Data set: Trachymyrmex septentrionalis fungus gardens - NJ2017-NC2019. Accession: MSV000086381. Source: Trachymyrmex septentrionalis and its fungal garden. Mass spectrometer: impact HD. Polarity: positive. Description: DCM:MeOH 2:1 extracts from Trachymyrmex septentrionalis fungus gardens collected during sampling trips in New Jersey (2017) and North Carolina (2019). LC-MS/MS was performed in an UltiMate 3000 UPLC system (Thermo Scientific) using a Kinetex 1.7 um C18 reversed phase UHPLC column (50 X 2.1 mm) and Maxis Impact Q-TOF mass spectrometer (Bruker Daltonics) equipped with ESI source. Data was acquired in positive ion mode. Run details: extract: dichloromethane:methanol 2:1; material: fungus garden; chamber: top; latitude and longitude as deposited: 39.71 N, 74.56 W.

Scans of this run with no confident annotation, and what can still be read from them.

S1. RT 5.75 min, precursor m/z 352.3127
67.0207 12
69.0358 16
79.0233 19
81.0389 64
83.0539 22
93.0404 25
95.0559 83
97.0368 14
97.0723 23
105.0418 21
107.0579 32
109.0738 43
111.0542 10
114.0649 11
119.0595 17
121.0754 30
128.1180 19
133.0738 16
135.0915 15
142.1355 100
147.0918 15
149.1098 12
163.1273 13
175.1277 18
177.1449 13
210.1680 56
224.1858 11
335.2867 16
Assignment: By mass alone: 147.0918 C9H11N2+, 135.0915 C8H11N2+, 128.1180 C6H14N3+.

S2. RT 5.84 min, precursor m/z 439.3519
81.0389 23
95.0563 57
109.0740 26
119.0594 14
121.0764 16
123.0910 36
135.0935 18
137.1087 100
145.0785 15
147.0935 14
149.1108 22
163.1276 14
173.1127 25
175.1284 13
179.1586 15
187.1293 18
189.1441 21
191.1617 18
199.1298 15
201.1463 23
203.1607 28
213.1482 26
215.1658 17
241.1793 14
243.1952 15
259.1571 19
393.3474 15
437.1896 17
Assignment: By mass alone: 121.0764 C7H9N2+.

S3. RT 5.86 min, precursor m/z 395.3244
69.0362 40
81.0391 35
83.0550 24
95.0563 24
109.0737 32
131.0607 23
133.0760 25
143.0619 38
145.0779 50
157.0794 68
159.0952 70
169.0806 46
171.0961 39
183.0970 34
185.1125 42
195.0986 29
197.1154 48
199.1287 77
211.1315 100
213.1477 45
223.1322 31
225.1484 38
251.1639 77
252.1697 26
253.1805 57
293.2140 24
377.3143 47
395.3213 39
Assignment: By mass alone: 133.0760 C8H9N2+, 131.0607 C8H7N2+.

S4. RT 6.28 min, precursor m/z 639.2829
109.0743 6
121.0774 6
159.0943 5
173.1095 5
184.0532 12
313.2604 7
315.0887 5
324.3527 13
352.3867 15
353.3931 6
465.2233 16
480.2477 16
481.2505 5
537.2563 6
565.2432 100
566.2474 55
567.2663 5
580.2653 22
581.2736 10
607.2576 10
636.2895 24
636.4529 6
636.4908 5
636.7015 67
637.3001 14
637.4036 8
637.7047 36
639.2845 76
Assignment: Ion formula probably C36H39N4O7+.

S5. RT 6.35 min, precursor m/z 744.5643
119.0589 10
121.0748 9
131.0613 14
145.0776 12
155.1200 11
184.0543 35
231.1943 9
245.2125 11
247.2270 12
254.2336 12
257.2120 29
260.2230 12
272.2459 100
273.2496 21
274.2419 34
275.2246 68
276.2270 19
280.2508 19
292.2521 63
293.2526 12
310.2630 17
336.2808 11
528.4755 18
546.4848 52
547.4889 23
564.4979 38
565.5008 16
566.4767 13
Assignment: Ion formula probably C41H78NO10+.

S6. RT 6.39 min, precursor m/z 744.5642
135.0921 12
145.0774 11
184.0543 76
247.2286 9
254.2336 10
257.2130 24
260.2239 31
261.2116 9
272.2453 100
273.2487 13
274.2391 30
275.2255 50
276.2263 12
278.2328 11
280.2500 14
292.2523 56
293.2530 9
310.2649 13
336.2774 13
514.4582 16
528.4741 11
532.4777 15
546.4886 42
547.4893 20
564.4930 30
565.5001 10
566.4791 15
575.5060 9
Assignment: Ion formula probably C41H78NO10+.

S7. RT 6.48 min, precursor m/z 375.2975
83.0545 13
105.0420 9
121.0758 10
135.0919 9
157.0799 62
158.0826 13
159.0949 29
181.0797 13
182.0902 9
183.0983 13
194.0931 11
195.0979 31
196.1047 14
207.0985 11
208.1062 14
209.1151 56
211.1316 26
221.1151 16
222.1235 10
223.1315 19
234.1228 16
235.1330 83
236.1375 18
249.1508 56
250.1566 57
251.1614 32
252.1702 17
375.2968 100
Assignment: By mass alone: 135.0919 C8H11N2+, 121.0758 C7H9N2+.

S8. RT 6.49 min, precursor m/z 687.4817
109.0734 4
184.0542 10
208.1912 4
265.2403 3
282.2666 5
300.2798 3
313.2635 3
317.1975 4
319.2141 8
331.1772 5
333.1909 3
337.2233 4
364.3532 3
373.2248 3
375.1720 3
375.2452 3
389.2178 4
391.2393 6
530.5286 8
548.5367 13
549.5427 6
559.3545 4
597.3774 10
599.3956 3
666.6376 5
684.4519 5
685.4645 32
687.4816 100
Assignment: No annotation.

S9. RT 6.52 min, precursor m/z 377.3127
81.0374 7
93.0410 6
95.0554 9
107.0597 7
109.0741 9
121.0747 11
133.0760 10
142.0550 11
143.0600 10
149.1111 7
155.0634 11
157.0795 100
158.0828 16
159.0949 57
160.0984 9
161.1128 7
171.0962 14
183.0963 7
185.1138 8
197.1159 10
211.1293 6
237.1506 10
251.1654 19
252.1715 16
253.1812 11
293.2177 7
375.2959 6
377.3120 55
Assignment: By mass alone: 143.0600 C9H7N2+, 133.0760 C8H9N2+.

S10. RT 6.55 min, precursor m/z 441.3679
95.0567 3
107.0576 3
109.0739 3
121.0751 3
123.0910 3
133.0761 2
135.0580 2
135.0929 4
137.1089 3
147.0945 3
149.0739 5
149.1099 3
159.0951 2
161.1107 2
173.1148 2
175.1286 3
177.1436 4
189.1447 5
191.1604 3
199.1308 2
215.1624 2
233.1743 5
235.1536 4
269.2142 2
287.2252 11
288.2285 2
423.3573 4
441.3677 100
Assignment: Mass differences fit H2O to 423.3573. By mass alone: 133.0761 C8H9N2+.

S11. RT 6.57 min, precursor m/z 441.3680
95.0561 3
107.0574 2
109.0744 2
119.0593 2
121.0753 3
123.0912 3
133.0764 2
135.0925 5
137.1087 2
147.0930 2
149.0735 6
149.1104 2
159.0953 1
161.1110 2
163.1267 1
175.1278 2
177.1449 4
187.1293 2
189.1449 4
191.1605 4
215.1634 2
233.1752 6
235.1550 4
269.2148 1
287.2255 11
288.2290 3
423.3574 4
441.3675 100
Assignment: Mass differences fit H2O to 423.3574. By mass alone: 133.0764 C8H9N2+.

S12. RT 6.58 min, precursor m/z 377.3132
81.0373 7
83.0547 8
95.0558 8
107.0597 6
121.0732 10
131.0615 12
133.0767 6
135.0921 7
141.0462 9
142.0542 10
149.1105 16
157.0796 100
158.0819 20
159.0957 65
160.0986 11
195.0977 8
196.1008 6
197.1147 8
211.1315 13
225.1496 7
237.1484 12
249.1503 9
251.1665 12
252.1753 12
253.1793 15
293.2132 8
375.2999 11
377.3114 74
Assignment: By mass alone: 135.0921 C8H11N2+.

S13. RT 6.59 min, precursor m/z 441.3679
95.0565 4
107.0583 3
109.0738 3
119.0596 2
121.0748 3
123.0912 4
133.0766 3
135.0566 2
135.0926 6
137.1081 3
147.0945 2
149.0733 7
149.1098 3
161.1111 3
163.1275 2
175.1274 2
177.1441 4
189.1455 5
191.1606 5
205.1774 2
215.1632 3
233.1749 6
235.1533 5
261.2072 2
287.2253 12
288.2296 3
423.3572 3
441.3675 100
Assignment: Mass differences fit H2O to 423.3572. By mass alone: 123.0912 C7H11N2+.

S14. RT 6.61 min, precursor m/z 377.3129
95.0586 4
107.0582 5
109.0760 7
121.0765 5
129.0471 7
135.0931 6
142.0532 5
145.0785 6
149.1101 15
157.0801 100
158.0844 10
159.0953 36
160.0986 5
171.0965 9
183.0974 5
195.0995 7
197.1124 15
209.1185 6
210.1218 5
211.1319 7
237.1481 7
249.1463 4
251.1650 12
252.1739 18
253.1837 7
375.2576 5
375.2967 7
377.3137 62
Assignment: By mass alone: 121.0765 C7H9N2+, 109.0760 C6H9N2+.

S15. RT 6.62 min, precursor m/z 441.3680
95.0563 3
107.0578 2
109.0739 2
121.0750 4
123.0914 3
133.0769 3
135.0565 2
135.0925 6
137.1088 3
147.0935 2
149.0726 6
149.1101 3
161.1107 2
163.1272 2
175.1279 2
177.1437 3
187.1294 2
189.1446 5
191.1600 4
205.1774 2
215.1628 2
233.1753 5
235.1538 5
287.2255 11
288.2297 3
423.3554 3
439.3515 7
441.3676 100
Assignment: Mass differences fit H2O to 423.3554. By mass alone: 123.0914 C7H11N2+.

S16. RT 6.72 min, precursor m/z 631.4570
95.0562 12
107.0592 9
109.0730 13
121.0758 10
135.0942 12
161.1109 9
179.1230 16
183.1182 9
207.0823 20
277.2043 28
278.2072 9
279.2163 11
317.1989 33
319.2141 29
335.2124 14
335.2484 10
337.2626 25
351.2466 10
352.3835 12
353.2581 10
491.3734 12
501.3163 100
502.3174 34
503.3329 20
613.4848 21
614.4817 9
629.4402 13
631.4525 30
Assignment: By mass alone: 121.0758 C7H9N2+.

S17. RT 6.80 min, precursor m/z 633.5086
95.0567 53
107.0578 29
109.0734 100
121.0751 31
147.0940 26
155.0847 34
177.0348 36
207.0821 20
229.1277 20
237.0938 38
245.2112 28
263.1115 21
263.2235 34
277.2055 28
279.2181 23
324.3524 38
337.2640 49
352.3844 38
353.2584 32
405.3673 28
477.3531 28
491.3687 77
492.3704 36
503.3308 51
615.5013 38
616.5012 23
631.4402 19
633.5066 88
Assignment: Unassigned.

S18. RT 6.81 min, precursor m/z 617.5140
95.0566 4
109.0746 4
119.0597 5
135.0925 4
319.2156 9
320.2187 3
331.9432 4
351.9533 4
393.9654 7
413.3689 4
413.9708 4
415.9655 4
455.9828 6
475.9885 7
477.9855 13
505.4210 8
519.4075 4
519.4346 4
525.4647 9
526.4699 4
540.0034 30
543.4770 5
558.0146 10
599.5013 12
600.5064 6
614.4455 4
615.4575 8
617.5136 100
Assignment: Mass differences fit H2O to 599.5013.

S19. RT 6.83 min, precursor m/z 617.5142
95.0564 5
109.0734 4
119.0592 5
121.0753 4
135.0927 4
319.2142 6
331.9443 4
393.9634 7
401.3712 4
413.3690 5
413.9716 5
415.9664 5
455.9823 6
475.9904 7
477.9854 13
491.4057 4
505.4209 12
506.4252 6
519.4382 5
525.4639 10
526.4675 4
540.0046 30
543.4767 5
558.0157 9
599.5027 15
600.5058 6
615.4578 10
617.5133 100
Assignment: Mass differences fit H2O to 599.5027.
